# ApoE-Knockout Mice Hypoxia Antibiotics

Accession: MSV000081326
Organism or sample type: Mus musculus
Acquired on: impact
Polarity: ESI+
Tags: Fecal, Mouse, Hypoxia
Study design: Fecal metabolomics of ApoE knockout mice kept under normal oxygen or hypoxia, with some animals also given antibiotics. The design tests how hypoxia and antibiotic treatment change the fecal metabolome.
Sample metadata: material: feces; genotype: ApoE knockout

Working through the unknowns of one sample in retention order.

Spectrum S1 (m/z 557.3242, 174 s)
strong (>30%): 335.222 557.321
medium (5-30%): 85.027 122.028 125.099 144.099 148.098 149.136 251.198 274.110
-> Formula: undetermined. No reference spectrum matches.

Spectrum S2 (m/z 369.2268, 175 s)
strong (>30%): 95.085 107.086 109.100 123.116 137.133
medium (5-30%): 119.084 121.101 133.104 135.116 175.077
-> C20H33O6+; most likely C20H32O6 as [M+H]+. No structure assigned. This scan alone may not settle the call.
Peak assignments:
  95.085: C7H11+
  107.086: C8H11+
  109.100: C8H13+
  119.084: C9H11+
  121.101: C9H13+
  123.116: C9H15+
  135.116: C10H15+
  137.133: C10H17+

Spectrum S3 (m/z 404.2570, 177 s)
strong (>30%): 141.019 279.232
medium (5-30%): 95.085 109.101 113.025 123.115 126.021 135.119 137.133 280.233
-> Low-mass fragments fit 141.019 C6H5O4+, 109.101 C8H13+, 95.085 C7H11+. Formula: undetermined. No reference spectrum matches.

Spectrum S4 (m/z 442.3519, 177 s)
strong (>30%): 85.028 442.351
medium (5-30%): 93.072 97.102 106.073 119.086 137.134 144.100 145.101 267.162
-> Best ion formula, uncertain: C25H48NO5+.

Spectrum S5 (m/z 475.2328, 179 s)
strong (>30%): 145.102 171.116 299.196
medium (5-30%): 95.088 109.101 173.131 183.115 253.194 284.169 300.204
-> Best ion formula, uncertain: C26H35O8+.
Peak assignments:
  109.101: C8H13+
  145.102: C11H13+
  171.116: C13H15+
  253.194: C19H25+

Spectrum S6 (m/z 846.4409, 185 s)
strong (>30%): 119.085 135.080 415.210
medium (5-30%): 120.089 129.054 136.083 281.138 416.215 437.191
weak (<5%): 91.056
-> Best ion formula, uncertain: C48H64NO12+. Another ion of the same compound would help confirm this.
Peak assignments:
  119.085: C9H11+
  129.054: C6H9O3+
  135.080: C9H11O+
  281.138: C15H21O5+
  415.210: C24H31O6+
  437.191: C33H25O+

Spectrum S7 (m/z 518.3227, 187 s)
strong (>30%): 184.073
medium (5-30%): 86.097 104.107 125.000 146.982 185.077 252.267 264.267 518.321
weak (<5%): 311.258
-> C26H49NO7P+; most likely C26H48NO7P as [M+H]+. No structure assigned. Class: Glycerophospholipids.
Peak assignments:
  104.107: C5H14NO+
  125.000: C2H6O4P+
  184.073: C5H15NO4P+
  252.267: C17H34N+
  264.267: C18H34N+
  311.258: C19H35O3+
  518.321: C26H49NO7P+ precursor

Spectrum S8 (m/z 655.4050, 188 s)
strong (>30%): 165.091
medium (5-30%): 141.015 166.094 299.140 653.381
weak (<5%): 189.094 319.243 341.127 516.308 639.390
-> Best ion formula, uncertain: C35H59O11+. This scan alone may not settle the call.
Peak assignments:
  165.091: C10H13O2+
  319.243: C24H31+

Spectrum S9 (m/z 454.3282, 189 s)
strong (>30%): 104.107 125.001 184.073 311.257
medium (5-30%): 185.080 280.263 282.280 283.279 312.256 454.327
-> Tentatively the lipid LPC O-14:0 (C22H48NO6P, [M+H]+).
Peak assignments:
  104.107: C5H14NO+
  184.073: C5H15NO4P+
  282.280: C18H36NO+
  311.257: C19H35O3+
  454.327: C22H49NO6P+ precursor

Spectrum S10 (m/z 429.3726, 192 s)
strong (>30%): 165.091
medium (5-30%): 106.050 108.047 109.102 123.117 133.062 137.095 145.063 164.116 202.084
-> Best ion formula, uncertain: C29H49O2+.
Peak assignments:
  123.117: C9H15+
  137.095: C9H13O+
  165.091: C10H13O2+

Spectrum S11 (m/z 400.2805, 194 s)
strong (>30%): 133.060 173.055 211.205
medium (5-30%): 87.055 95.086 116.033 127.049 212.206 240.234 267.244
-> [M+H]+ of C20H37N3O5; a weak lead is CCCCCCCCCCCCCC(=O)NCC(=O)NC(CC(N)=O)C(=O)O or something close to it.
Possible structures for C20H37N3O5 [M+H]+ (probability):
  CCCCCCCCCCCCCC(=O)NCC(=O)NC(CC(N)=O)C(=O)O 0.64
  other 0.36
Peak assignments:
  87.055: C3H7N2O+
  116.033: C4H6NO3+
  127.049: C5H7N2O2+
  133.060: C4H9N2O3+
  173.055: C6H9N2O4+
  211.205: C14H27O+

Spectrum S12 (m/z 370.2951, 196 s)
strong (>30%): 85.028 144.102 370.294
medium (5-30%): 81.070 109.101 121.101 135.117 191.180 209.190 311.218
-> Tentatively the lipid CAR 14:1 (C21H40NO4, [M]+).
Peak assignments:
  81.070: C6H9+
  85.028: C4H5O2+
  109.101: C8H13+
  121.101: C9H13+
  135.117: C10H15+
  144.102: C7H14NO2+
  191.180: C14H23+
  209.190: C14H25O+
  370.294: C21H40NO4+ precursor

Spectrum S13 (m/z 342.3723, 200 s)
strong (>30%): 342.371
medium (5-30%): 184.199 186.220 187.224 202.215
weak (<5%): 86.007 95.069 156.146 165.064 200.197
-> Best ion formula, uncertain: C22H48NO+. This scan alone may not settle the call.

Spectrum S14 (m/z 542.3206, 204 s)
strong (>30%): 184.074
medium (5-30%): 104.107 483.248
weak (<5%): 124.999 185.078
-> Best ion formula, uncertain: C26H50NNaO7P+. Class: Glycerophospholipids.
Peak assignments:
  104.107: C5H14NO+
  483.248: C23H41NaO7P+

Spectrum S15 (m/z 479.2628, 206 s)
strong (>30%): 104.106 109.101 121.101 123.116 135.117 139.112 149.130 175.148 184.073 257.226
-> Low-mass fragments fit 139.112 C9H15O+, 135.117 C10H15+, 123.116 C9H15+, 121.101 C9H13+, 109.101 C8H13+, 104.106 C5H14NO+. Commonly read as 104.106 (choline), though other structures fit. Formula: undetermined. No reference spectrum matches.
